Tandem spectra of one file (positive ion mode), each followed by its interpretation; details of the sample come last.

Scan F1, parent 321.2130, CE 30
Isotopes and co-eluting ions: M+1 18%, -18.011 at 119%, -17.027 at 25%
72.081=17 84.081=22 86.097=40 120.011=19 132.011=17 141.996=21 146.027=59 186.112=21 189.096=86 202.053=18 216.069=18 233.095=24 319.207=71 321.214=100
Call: Tentative composition C13H29N4O5+. Another ion of the same compound would help confirm this. Retention time: 459 s.

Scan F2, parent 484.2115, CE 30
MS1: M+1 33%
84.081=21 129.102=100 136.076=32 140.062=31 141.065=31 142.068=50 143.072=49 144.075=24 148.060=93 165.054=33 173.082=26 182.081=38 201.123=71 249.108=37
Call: By mass alone: 173.082 C9H9N4+, 136.076 C8H10NO+, 129.102 C6H13N2O+, 84.081 C5H10N+. Retention time: 455 s.

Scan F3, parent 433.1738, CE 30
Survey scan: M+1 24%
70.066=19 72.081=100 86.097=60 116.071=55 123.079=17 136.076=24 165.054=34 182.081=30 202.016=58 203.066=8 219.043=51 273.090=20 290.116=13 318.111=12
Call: By mass alone: 136.076 C8H10NO+, 116.071 C5H10NO2+, 86.097 C5H12N+, 72.081 C4H10N+, 70.066 C4H8N+. Retention time: 451 s.

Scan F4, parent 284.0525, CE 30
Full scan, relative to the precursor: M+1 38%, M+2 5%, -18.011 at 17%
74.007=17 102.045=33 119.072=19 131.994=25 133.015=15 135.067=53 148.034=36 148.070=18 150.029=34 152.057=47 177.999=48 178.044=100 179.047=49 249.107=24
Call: By mass alone: 150.029 C6H4N3O2+, 135.067 C6H7N4+. Retention time: 448 s.

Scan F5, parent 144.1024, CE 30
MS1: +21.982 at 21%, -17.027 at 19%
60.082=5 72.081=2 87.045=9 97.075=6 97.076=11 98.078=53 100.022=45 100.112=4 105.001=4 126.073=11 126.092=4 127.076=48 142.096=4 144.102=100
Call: Tentative composition C7H14NO2+. Possibly formed in the source. Retention time: 456 s.

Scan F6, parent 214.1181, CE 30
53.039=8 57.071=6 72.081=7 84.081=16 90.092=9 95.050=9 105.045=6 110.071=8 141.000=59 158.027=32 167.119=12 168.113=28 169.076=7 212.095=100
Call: Tentative composition C9H16N3O3+. Another ion of the same compound would help confirm this. Much of the strong signal is not assigned to this ion. The spectrum may be mixed. Retention time: 455 s.

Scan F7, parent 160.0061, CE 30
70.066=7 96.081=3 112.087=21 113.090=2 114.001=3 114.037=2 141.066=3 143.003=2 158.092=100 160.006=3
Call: Composition C5H6NO3S+; not identified further. Another ion of the same compound would help confirm this. Much of the strong signal is not assigned to this ion. The spectrum may be mixed. Retention time: 447 s.

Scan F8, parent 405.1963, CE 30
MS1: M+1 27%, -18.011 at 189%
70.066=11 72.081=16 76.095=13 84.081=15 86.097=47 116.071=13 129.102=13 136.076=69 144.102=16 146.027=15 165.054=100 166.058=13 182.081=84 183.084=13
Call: By mass alone: 144.102 C7H14NO2+, 136.076 C8H10NO+, 129.102 C6H13N2O+, 116.071 C5H10NO2+, 86.097 C5H12N+, 84.081 C5H10N+, 72.081 C4H10N+. Retention time: 455 s.

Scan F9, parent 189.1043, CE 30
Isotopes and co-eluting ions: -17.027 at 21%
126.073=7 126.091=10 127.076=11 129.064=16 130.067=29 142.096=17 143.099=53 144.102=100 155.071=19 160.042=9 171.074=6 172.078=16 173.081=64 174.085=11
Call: Losses from the precursor: NH3 to 172.078, CH2O2 to 143.099. By mass alone: 126.091 C7H12NO+. Retention time: 456 s.

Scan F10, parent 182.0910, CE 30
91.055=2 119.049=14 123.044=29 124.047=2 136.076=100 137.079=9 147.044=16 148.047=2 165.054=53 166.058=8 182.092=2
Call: By mass alone: 136.076 C8H10NO+, 123.044 C7H7O2+. The spectrum may be mixed. Retention time: 456 s.

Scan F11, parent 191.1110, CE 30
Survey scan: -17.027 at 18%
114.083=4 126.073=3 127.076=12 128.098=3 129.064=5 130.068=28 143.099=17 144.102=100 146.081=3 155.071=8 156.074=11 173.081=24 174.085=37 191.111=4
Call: Tentative composition C8H16NO4+. The selected precursor is its M+1 isotope peak. Retention time: 457 s.

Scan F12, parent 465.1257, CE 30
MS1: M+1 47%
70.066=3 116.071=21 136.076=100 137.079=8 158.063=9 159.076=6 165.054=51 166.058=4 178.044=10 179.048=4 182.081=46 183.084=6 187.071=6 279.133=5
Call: By mass alone: 159.076 C6H11N2O3+, 136.076 C8H10NO+, 116.071 C5H10NO2+. Candidate ion formulas, none certain: C20H25N4O5S2+ (score 0.11, explains 92%). Retention time: 452 s.

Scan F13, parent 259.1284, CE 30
70.066=33(C4H8N+) 84.081=100(C5H10N+) 86.097=43(C5H12N+) 110.060=31(C6H8NO+) 128.071=22(C6H10NO2+) 129.102=24(C6H13N2O+) 147.113=32(C6H15N2O2+) 149.071=29(C8H9N2O+) 195.058=32 213.123=66(C10H17N2O3+ (CH2O2 lost)) 214.118=30 224.141=23 242.151=77 259.129=44(C11H19N2O5+ (precursor))
Call: Tentative composition C11H19N2O5+. The spectrum may be mixed. Retention time: 452 s.

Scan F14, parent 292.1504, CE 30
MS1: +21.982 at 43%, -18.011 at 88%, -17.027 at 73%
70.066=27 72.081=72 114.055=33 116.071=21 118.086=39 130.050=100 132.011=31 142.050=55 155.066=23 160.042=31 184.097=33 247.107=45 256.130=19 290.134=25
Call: Losses from the precursor: 2 H2O to 256.130. By mass alone: 142.050 C6H8NO3+, 130.050 C5H8NO3+, 118.086 C5H12NO2+, 116.071 C5H10NO2+, 114.055 C5H8NO2+, 72.081 C4H10N+, 70.066 C4H8N+. Retention time: 459 s.

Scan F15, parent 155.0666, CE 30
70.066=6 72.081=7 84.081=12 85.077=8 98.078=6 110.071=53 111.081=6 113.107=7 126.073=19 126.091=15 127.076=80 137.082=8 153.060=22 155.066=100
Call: By mass alone: 85.077 C4H9N2+. The spectrum may be mixed. Retention time: 451 s.

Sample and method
Sample origin: Mus musculus gut microbiota
MS platform: Thermo Q Exactive Orbitrap
Study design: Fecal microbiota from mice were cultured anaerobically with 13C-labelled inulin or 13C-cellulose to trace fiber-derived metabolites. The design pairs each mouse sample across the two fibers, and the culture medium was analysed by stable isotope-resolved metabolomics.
Time: 24 h
Material: culture medium of fecal microbiota
Dose: 4 g/L
Method: HILIC positive mode
Treatment: 13C-inulin
Study: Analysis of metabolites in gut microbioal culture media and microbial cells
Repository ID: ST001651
